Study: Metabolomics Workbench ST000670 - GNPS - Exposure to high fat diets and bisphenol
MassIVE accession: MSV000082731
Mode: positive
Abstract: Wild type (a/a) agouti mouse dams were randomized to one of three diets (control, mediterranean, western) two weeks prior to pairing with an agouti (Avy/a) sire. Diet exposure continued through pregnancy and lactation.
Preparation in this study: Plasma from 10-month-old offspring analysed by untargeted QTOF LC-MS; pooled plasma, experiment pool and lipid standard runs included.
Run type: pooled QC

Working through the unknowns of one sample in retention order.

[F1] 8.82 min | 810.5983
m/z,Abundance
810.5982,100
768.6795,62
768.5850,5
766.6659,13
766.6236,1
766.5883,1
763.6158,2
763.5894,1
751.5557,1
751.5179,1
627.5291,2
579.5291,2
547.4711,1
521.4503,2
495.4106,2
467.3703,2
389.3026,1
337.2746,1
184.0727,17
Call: Tentative composition C46H85NO8P+.

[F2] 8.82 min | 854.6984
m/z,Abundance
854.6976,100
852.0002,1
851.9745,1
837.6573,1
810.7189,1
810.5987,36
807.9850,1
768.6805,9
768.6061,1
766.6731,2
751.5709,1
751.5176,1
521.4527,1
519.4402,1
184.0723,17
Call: Tentative composition C50H97NO7P+. This scan alone may not settle the call.

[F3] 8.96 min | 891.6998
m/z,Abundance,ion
891.7027,100,C55H96NaO7+ (precursor)
888.8262,1,
856.7365,3,
828.7068,1,
814.6360,1,
813.6782,63,
784.6094,2,
784.5798,5,
708.7015,1,
708.6172,1,
637.4985,1,
599.5026,1,
219.1764,1,
184.0725,11,C9H12O4+•
Call: Tentative composition C55H96NaO7+.

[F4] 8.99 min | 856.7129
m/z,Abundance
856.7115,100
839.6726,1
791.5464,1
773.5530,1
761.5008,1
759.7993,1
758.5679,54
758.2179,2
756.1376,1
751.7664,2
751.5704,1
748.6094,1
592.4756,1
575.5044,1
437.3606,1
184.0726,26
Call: Tentative composition C50H99NO7P+.

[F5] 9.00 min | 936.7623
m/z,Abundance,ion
919.7293,3,
918.7437,4,
901.7292,100,
884.8149,2,
884.7112,81,
884.5748,2,
883.7130,4,
878.7040,2,
867.7072,38,
858.7186,9,
856.7123,6,
849.6940,6,
835.6584,2,
758.5582,2,
645.4912,2,
623.5051,2,
621.4866,11,C39H66NaO4+
619.4688,4,
613.4837,12,
611.4703,10,C39H63O5+
601.5169,24,
599.5030,31,
597.4874,3,
589.4794,7,
587.4647,11,
585.4533,4,
575.5033,29,
573.4869,13,
549.4874,2,
523.4736,2,
337.2745,2,
309.2202,2,
285.2201,3,
283.2047,2,
277.2148,4,
267.2122,2,
Call: Tentative composition C57H103NNaO7+. This ion alone may not settle the call.

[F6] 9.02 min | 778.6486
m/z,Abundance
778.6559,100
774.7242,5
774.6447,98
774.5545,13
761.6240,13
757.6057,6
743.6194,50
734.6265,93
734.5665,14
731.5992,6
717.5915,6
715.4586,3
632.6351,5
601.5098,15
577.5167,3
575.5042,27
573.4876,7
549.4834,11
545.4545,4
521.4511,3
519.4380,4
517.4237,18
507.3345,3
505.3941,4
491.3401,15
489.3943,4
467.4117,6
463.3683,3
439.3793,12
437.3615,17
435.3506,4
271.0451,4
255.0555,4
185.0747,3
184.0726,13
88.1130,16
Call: Precursor loses NH3 to 761.6240. Small ions: 88.1130 C5H14N+.

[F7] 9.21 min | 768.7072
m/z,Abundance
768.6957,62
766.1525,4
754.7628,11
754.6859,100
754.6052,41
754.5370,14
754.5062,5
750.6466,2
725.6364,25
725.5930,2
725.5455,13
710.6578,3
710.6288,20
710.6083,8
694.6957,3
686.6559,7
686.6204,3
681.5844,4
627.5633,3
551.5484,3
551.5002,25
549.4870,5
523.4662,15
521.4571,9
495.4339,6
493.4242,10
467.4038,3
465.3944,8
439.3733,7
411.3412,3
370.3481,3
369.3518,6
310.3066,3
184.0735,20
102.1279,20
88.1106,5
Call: Tentative composition C47H94NO6+.

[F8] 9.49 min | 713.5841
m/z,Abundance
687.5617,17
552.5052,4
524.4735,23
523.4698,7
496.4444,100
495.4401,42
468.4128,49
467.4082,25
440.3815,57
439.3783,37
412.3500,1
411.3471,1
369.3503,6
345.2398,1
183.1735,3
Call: Tentative composition C47H78NaO3+. This ion alone may not settle the call. Some main peaks are unassigned, so the spectrum may be mixed.

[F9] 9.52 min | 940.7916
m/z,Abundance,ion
940.7938,100,C59H106NO7+ (precursor)
923.7603,8,
922.7777,2,
919.8124,6,
919.7341,74,
919.6639,4,
914.7787,2,
914.7125,1,
905.7569,82,C59H101O6+ (H2O + NH3 lost)
902.7938,1,
897.7401,1,
884.7726,12,C56H102NO6+ (C3H4O lost)
879.7387,1,
839.7122,1,
649.5151,1,
641.5116,3,
637.4768,1,
627.5345,1,
625.5175,4,C41H69O4+
623.5005,13,C41H67O4+
621.4855,4,
619.5228,2,
617.5134,1,
615.5009,1,
605.5486,3,
604.5342,4,C38H70NO4+
603.5340,37,C39H71O4+
602.5212,6,
601.5186,6,C39H69O4+
600.5057,1,
595.4677,2,
577.5156,10,C37H69O4+
339.2866,2,
285.2201,6,C20H29O+
267.2091,2,
201.1627,1,
Call: Tentative composition C59H106NO7+.

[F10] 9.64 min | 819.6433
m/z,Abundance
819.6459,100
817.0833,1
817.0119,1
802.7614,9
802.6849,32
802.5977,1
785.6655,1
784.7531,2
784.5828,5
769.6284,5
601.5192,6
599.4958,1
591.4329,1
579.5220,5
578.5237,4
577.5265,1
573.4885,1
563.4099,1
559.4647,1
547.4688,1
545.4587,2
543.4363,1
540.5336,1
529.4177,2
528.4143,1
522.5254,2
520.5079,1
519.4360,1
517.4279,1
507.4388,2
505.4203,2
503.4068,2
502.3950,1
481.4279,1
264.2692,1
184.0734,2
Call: Tentative composition C51H88NaO6+. This ion alone may not settle the call.

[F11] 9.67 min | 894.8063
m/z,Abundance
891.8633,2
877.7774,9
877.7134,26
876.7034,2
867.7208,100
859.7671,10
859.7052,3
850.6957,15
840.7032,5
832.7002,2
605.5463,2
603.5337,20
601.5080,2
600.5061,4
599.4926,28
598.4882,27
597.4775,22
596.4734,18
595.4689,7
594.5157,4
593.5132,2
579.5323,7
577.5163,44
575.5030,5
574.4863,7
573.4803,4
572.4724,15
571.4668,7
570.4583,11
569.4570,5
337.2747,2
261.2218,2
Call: The ion is C55H108NO7+. This scan alone may not settle the call.

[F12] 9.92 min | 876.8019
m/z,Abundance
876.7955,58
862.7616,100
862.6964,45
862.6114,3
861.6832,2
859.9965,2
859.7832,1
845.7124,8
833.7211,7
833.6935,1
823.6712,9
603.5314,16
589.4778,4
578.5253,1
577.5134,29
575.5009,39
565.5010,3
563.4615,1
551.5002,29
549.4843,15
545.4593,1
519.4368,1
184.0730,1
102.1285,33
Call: The ion is C55H106NO6+. This scan alone may not settle the call.

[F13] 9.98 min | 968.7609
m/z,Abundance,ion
968.7693,100,C63H102NO6+ (precursor)
951.7441,4,C63H99O6+ (NH3 lost)
906.7465,22,C62H98O4+•
889.7265,1,C58H97O6+ (C5H5N lost)
824.6763,1,C52H90NO6+
695.5027,2,C47H67O4+
671.4948,1,
669.4872,1,C45H65O4+
649.5180,4,C43H69O4+
647.5021,4,C43H67O4+
623.5023,20,C41H67O4+
621.4870,1,C41H65O4+
609.4855,1,C40H65O4+
601.5143,1,
587.5022,1,
585.4882,1,
561.4850,4,C36H65O4+
339.2888,1,
313.2723,1,
311.2368,1,C22H31O+
293.2245,1,
Call: C63H102NO6+; most likely C63H98O6 as [M+NH4]+. No structure assigned. This scan alone may not settle the call.

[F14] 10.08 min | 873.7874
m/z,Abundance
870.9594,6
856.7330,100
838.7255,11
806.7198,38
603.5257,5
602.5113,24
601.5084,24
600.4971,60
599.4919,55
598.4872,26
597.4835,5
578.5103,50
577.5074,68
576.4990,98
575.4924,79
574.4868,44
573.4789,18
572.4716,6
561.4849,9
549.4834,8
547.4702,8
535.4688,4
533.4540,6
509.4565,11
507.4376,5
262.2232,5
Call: Tentative composition C56H105O6+. This ion alone may not settle the call.

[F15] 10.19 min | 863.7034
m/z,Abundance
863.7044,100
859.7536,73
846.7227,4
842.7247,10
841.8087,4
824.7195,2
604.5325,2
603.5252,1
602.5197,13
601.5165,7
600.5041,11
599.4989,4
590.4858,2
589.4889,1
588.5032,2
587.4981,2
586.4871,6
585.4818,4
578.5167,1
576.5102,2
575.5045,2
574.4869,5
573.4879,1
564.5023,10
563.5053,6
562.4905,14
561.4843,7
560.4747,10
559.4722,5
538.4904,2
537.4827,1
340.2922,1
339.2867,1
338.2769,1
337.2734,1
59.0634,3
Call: The ion is C54H96NaO6+. This ion alone may not settle the call.

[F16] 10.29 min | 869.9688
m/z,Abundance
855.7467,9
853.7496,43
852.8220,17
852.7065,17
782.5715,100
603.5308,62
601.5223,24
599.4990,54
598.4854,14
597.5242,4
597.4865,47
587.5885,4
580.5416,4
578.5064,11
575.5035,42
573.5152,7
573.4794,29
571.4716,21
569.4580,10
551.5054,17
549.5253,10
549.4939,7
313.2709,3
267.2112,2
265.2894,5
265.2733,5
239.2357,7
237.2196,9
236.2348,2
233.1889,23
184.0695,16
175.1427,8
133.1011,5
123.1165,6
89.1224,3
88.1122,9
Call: Small ions: 133.1011 C10H13+, 123.1165 C9H15+, 88.1122 C5H14N+.
